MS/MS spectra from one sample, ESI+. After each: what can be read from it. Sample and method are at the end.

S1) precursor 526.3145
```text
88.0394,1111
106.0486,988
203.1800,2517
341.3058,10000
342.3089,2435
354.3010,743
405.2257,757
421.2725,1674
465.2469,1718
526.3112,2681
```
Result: Composition C24H49NO9P+; not identified further. tR 6.2 min.

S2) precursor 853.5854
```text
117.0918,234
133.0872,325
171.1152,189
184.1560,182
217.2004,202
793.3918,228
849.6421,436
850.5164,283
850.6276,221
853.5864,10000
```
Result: Tentative composition C42H86NaO15+. This ion alone may not settle the call. tR 6.2 min.

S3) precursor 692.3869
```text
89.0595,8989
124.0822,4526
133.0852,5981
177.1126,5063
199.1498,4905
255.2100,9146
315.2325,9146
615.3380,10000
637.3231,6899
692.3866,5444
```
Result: Tentative composition C33H58NO14+. This scan alone may not settle the call. tR 6.2 min.

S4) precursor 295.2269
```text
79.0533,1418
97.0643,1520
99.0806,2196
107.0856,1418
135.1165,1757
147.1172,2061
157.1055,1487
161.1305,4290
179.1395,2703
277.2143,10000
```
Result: Composition C18H31O3+; not identified further. tR 6.2 min.

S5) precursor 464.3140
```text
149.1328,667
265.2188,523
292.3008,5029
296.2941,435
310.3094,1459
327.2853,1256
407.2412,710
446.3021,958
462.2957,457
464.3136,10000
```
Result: Composition C23H47NO6P+; not identified further. tR 6.2 min.

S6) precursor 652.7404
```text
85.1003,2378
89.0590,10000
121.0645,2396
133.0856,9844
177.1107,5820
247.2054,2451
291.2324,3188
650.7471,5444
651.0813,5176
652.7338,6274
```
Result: Low-mass fragments fit 133.0856 C6H13O3+, 121.0645 C8H9O+, 89.0590 C4H9O2+. Often a marker: 133.0856 (polyethylene glycol unit), 89.0590 (polyethylene glycol unit); isomers are possible. tR 6.2 min.

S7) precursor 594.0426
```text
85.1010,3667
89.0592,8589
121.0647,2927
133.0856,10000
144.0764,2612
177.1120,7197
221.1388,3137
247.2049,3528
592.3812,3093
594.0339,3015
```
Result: Low-mass fragments fit 144.0764 C5H10N3O2+, 133.0856 C6H13O3+, 121.0647 C8H9O+, 89.0592 C4H9O2+, 85.1010 C6H13+. Often a marker: 133.0856 (polyethylene glycol unit), 89.0592 (polyethylene glycol unit); isomers are possible. tR 6.3 min.

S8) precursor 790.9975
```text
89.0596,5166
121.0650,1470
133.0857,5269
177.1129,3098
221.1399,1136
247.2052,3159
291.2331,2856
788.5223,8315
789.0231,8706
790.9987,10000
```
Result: Low-mass fragments fit 133.0857 C6H13O3+, 121.0650 C8H9O+, 89.0596 C4H9O2+. Often a marker: 133.0857 (polyethylene glycol unit), 89.0596 (polyethylene glycol unit); isomers are possible. tR 6.3 min.

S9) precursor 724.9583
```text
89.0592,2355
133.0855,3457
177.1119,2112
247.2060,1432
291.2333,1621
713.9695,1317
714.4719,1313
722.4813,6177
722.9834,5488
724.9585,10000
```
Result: Low-mass fragments fit 133.0855 C6H13O3+, 89.0592 C4H9O2+. Often a marker: 133.0855 (polyethylene glycol unit), 89.0592 (polyethylene glycol unit); isomers are possible. tR 6.3 min.

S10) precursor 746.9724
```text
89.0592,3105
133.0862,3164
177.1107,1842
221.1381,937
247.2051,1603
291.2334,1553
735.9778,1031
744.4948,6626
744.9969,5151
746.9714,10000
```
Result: Low-mass fragments fit 89.0592 C4H9O2+. Often a marker: 89.0592 (polyethylene glycol unit); isomers are possible. tR 6.3 min.

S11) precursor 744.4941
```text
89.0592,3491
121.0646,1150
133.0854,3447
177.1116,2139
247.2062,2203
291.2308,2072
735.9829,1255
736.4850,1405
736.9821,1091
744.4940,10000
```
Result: Low-mass fragments fit 133.0854 C6H13O3+, 121.0646 C8H9O+, 89.0592 C4H9O2+. Often a marker: 133.0854 (polyethylene glycol unit), 89.0592 (polyethylene glycol unit); isomers are possible. tR 6.3 min.

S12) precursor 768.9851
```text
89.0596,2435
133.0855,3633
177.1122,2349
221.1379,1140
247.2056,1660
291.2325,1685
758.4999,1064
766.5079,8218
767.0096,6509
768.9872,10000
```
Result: Low-mass fragments fit 133.0855 C6H13O3+, 89.0596 C4H9O2+. Often a marker: 133.0855 (polyethylene glycol unit), 89.0596 (polyethylene glycol unit); isomers are possible. tR 6.3 min.

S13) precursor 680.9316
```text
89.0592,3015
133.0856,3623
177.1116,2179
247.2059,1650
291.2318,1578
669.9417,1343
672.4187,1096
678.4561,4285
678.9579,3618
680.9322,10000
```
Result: Low-mass fragments fit 133.0856 C6H13O3+, 89.0592 C4H9O2+. Often a marker: 133.0856 (polyethylene glycol unit), 89.0592 (polyethylene glycol unit); isomers are possible. tR 6.3 min.

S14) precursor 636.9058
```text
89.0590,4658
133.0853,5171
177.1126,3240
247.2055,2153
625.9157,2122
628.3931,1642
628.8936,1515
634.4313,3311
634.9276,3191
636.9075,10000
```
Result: Low-mass fragments fit 133.0853 C6H13O3+, 89.0590 C4H9O2+. Often a marker: 133.0853 (polyethylene glycol unit), 89.0590 (polyethylene glycol unit); isomers are possible. tR 6.3 min.

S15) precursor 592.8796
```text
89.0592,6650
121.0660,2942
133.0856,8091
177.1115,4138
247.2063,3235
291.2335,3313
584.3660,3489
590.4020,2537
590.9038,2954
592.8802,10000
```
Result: Low-mass fragments fit 133.0856 C6H13O3+, 89.0592 C4H9O2+. Often a marker: 133.0856 (polyethylene glycol unit), 89.0592 (polyethylene glycol unit); isomers are possible. tR 6.4 min.

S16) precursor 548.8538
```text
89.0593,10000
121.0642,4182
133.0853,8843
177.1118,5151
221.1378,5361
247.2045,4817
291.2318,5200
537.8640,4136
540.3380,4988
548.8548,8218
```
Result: Low-mass fragments fit 133.0853 C6H13O3+, 121.0642 C8H9O+, 89.0593 C4H9O2+. Often a marker: 133.0853 (polyethylene glycol unit), 89.0593 (polyethylene glycol unit); isomers are possible. tR 6.4 min.

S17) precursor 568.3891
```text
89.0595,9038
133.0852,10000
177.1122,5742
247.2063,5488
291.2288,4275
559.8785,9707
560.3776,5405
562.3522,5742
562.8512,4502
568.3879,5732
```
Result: Low-mass fragments fit 133.0852 C6H13O3+, 89.0595 C4H9O2+. Often a marker: 133.0852 (polyethylene glycol unit), 89.0595 (polyethylene glycol unit); isomers are possible. tR 6.4 min.

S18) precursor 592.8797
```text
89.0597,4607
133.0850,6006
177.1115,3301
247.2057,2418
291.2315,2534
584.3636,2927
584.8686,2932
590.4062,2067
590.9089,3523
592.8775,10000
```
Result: Low-mass fragments fit 89.0597 C4H9O2+. Often a marker: 89.0597 (polyethylene glycol unit); isomers are possible. tR 6.4 min.

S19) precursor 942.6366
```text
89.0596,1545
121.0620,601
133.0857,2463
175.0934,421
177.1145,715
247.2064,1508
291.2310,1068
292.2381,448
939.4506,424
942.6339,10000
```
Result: Low-mass fragments fit 133.0857 C6H13O3+, 89.0596 C4H9O2+. Often a marker: 133.0857 (polyethylene glycol unit), 89.0596 (polyethylene glycol unit); isomers are possible. tR 6.4 min.

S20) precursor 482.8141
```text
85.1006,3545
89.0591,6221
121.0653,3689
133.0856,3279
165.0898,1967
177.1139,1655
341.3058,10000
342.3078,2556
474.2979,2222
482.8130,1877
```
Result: Low-mass fragments fit 133.0856 C6H13O3+, 89.0591 C4H9O2+, 85.1006 C6H13+. Often a marker: 133.0856 (polyethylene glycol unit), 89.0591 (polyethylene glycol unit); isomers are possible. tR 6.4 min.

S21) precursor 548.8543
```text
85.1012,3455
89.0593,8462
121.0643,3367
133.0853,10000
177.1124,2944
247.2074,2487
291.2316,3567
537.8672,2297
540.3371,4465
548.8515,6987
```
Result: Low-mass fragments fit 133.0853 C6H13O3+, 121.0643 C8H9O+, 89.0593 C4H9O2+, 85.1012 C6H13+. Often a marker: 133.0853 (polyethylene glycol unit), 89.0593 (polyethylene glycol unit); isomers are possible. tR 6.4 min.

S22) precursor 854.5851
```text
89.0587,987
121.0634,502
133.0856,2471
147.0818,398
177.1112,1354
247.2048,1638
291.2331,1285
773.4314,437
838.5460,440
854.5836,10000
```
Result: Tentatively CCCCCCCCCc1ccc(OCCOCCOCCOCCOCCOCCOCCOCCOCCOCCOCCOCCOCCOCCO)cc1 (C43H80O15, [M+NH4]+). This scan alone may not settle the call. tR 6.4 min.
Possible structures for C43H80O15 [M+NH4]+ (probability): CCCCCCCCCc1ccc(OCCOCCOCCOCCOCCOCCOCCOCCOCCOCCOCCOCCOCCOCCO)cc1 0.66 | not listed 0.34
Peaks: 854.5836 C43H84NO15+ precursor | 247.2048 C17H27O+ | 133.0856 C6H13O3+ | 89.0587 C4H9O2+

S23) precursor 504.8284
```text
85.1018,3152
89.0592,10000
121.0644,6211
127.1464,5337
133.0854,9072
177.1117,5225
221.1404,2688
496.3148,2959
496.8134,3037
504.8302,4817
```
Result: Low-mass fragments fit 133.0854 C6H13O3+, 121.0644 C8H9O+, 89.0592 C4H9O2+. Often a marker: 133.0854 (polyethylene glycol unit), 89.0592 (polyethylene glycol unit); isomers are possible. tR 6.4 min.

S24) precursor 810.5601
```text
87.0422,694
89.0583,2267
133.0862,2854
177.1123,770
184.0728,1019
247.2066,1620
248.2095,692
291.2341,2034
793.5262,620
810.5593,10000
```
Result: Unassigned. tR 6.4 min.

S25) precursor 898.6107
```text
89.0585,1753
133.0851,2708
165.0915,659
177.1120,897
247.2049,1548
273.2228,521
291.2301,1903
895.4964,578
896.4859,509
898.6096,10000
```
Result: Tentative composition C45H88NO16+. This scan alone may not settle the call. tR 6.4 min.
Possible structures for C45H84O16 [M+NH4]+ (probability): CCCCCCCCCc1ccc(OCCOCCOCCOCCOCCOCCOCCOCCOCCOCCOCCOCCOCCOCCOCCO)cc1 0.27 | not listed 0.73
Peaks: 898.6096 C45H88NO16+ precursor | 247.2049 C17H27O+ | 165.0915 C10H13O2+ | 133.0851 C6H13O3+ | 89.0585 C4H9O2+

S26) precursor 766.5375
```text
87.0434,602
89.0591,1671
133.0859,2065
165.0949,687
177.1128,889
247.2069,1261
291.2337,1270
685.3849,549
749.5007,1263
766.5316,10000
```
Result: Low-mass fragments fit 133.0859 C6H13O3+, 89.0591 C4H9O2+, 87.0434 C4H7O2+. Often a marker: 133.0859 (polyethylene glycol unit), 89.0591 (polyethylene glycol unit); isomers are possible. tR 6.4 min.

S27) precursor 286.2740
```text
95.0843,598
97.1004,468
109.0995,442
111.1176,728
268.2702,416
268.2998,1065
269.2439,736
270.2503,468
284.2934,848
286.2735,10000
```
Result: Likely formula C17H35NO2 ([M+H]+, ion C17H36NO2+). tR 6.4 min.

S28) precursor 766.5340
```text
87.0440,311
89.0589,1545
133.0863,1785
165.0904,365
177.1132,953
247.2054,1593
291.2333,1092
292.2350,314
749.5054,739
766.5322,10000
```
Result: Tentative composition C39H76NO13+. tR 6.4 min.
Possible structures for C39H72O13 [M+NH4]+ (probability): CCCCCCCCCc1ccc(OCCOCCOCCOCCOCCOCCOCCOCCOCCOCCOCCOCCO)cc1 0.48 | not listed 0.52
Peaks: 766.5322 C39H76NO13+ precursor | 247.2054 C17H27O+ | 165.0904 C10H13O2+ | 133.0863 C6H13O3+ | 89.0589 C4H9O2+ | 87.0440 C4H7O2+

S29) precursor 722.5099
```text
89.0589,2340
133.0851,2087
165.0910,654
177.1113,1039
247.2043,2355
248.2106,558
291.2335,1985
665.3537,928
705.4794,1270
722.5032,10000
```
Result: Low-mass fragments fit 165.0910 C10H13O2+. tR 6.5 min.

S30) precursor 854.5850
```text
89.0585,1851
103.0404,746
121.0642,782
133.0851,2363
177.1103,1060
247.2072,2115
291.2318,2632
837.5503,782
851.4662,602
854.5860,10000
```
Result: Tentative composition C43H84NO15+. This scan alone may not settle the call. tR 6.5 min.
Possible structures for C43H80O15 [M+NH4]+ (probability): CCCCCCCCCc1ccc(OCCOCCOCCOCCOCCOCCOCCOCCOCCOCCOCCOCCOCCOCCO)cc1 0.30 | not listed 0.70
Peaks: 854.5860 C43H84NO15+ precursor | 291.2318 C19H31O2+ | 133.0851 C6H13O3+ | 121.0642 C8H9O+ | 89.0585 C4H9O2+

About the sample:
Organism: Homo sapiens
Instrument: maXis
Study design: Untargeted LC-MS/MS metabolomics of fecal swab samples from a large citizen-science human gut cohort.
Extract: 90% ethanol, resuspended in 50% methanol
Material: feces
Study: AmericanGut3K dataset
Keywords: Fecal
